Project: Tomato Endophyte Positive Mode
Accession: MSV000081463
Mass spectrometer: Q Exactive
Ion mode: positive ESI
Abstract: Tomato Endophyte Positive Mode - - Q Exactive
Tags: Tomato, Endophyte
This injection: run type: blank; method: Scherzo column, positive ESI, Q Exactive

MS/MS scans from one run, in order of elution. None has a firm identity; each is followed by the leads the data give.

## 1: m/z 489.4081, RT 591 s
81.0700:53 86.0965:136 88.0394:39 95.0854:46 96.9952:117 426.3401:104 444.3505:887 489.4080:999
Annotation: Neutral losses: C2H7N to 444.3505. Fragments with one fitting formula: 95.0854 C7H11+, 86.0965 C5H12N+, 81.0700 C6H9+. Formula candidates: C27H57N2O3S+ 0.45.

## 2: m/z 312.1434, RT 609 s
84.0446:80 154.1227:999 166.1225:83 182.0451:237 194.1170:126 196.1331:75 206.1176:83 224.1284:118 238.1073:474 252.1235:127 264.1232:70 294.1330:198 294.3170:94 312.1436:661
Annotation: Neutral losses: H2O to 294.1330, C2H4O2 to 252.1235. Formula candidates: C15H22NO6+ 0.89. The first would be C15H21NO6 as [M+H]+. If C15H22NO6+: main product ions: 294.1330 C15H20NO5+, 264.1232 C14H18NO4+, 252.1235 C13H18NO4+, 238.1073 C12H16NO4+, 224.1284 C12H18NO3+, 206.1176 C12H16NO2+, 196.1331 C11H18NO2+, 194.1170 C11H16NO2+, 182.0451 C8H8NO4+, 166.1225 C10H16NO+, 154.1227 C9H16NO+, 84.0446 C4H6NO+.

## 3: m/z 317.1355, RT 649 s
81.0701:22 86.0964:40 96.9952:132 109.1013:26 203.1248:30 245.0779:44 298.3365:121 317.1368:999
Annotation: Fragments with one fitting formula: 109.1013 C8H13+, 86.0964 C5H12N+, 81.0701 C6H9+.

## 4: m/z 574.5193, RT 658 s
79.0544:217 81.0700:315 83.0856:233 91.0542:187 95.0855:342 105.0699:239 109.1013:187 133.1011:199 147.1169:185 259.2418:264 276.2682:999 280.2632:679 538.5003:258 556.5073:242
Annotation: Probably Cer 37:4;O2, C37H67NO3, as [M+H]+.
Annotated peaks: 79.0544: C6H7+ | 81.0700: C6H9+ | 83.0856: C6H11+ | 91.0542: C7H7+ | 95.0855: C7H11+ | 105.0699: C8H9+ | 109.1013: C8H13+ | 133.1011: C10H13+ | 147.1169: C11H15+ | 259.2418: C19H31+ | 276.2682: C19H34N+ | 280.2632: C18H34NO+ | 556.5073: C37H66NO2+ loss of H2O

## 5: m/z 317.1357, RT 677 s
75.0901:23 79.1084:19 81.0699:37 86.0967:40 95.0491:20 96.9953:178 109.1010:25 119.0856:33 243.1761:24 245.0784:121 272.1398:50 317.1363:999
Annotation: Fragments with one fitting formula: 119.0856 C9H11+, 109.1010 C8H13+, 95.0491 C6H7O+, 86.0967 C5H12N+, 81.0699 C6H9+.

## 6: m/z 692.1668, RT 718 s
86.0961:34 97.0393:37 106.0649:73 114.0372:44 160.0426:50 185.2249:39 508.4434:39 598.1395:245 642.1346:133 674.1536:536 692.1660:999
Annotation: Fragments with one fitting formula: 106.0649 C7H8N+, 97.0393 C4H5N2O+, 86.0961 C5H12N+.

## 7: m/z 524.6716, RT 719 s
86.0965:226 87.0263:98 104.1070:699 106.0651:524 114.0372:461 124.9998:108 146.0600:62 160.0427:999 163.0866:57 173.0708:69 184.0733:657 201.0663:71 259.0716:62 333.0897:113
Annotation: Fragments with one fitting formula: 106.0651 C7H8N+, 104.1070 C5H14NO+, 86.0965 C5H12N+.

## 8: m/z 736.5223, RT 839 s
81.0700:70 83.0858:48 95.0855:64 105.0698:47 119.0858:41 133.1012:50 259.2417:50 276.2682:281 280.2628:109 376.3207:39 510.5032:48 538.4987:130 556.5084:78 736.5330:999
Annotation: Fragments with one fitting formula: 133.1012 C10H13+, 119.0858 C9H11+, 105.0698 C8H9+, 95.0855 C7H11+, 83.0858 C6H11+, 81.0700 C6H9+.

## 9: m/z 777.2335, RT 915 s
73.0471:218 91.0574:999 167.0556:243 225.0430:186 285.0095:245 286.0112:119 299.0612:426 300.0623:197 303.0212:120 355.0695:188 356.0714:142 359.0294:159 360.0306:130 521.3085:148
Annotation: Reads as siloxane background ion.

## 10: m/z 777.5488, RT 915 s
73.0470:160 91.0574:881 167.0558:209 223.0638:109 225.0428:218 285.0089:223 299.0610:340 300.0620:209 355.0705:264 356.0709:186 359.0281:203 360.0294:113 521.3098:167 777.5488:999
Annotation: Reads as siloxane background ion.

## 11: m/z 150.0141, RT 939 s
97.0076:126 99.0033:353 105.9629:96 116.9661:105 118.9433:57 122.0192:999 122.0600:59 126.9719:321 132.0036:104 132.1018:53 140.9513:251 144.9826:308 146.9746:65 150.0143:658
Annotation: Neutral losses: H2O to 132.0036, CO to 122.0192.

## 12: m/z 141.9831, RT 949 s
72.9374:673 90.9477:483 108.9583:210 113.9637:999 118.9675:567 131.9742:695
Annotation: Reads as inorganic or metal-containing ion.
